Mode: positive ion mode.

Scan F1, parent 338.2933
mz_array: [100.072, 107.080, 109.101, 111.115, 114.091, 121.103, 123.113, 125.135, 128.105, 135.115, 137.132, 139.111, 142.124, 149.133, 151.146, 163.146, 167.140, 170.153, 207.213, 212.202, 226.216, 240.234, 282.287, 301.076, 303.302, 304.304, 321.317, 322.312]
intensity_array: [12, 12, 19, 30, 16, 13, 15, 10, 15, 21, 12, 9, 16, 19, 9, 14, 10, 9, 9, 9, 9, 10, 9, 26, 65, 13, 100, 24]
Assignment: By mass alone: 107.080 C3H11N2O2+. No confident formula. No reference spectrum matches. It comes off at 6.5 min.

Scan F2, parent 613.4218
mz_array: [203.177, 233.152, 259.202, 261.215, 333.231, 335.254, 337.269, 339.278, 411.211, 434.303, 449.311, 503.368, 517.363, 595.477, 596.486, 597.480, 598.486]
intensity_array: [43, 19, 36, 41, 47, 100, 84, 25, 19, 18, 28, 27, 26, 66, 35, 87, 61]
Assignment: Tentative composition C41H57O4+. A better scan would help confirm this. It comes off at 6.6 min.

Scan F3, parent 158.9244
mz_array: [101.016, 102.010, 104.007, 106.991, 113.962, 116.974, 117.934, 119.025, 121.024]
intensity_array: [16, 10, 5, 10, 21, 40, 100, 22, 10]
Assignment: Reads as inorganic or metal-containing ion. It comes off at 13.4 min.

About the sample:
Organism or sample type: Tasmannia piperita
Instrument: Xevo G2 XS Tof
Preparation in this study: Plant extract analysed by UPLC-QTOF (Xevo G2 XS) in data-dependent acquisition mode.
Material: plant extract
Title: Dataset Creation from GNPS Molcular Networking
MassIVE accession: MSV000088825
